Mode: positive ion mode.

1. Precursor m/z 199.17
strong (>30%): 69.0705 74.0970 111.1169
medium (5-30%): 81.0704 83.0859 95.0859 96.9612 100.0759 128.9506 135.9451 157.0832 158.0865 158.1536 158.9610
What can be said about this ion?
Low-mass fragments fit 111.1169 C8H15+, 95.0859 C7H11+. No confident formula. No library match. RT 44.9 min.

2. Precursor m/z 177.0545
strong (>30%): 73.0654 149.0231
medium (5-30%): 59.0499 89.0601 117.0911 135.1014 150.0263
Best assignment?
No confident formula. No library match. RT 44.9 min.

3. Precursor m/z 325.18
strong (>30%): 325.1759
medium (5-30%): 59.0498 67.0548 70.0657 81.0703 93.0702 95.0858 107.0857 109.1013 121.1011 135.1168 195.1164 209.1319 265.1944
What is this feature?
Low-mass fragments fit 135.1168 C10H15+, 121.1011 C9H13+, 109.1013 C8H13+, 107.0857 C8H11+, 95.0858 C7H11+, 93.0702 C7H9+. No confident formula. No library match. RT 44.9 min.

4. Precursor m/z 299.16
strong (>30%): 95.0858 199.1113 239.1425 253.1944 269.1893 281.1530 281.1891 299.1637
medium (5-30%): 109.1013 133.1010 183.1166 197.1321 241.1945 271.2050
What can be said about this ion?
Low-mass fragments fit 133.1010 C10H13+, 109.1013 C8H13+, 95.0858 C7H11+. No confident formula. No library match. RT 44.9 min.

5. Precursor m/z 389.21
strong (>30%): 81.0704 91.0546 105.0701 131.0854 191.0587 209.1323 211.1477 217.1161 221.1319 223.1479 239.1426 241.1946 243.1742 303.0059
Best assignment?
Low-mass fragments fit 131.0854 C10H11+, 105.0701 C8H9+. No confident formula. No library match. RT 44.9 min.

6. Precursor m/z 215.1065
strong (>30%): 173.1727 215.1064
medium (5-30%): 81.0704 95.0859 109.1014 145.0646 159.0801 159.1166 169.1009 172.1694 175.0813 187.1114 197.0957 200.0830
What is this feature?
Low-mass fragments fit 169.1009 C13H13+, 159.1166 C12H15+, 109.1014 C8H13+, 95.0859 C7H11+. No confident formula. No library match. RT 44.9 min.

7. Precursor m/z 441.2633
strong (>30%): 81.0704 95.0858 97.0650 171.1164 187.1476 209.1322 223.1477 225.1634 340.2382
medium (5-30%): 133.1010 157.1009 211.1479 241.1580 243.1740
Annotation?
Low-mass fragments fit 171.1164 C13H15+, 157.1009 C12H13+, 133.1010 C10H13+, 97.0650 C6H9O+, 95.0858 C7H11+. No confident formula. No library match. RT 44.9 min.

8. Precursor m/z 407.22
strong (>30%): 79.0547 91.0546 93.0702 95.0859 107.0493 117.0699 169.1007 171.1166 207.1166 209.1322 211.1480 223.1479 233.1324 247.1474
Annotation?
Low-mass fragments fit 171.1166 C13H15+, 169.1007 C13H13+, 117.0699 C9H9+, 107.0493 C7H7O+, 95.0859 C7H11+, 93.0702 C7H9+. No confident formula. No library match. RT 44.9 min.

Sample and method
Species: Aspergillus wentii
Instrument: Q Exactive
Dataset: FAC-MS A terreus
Accession: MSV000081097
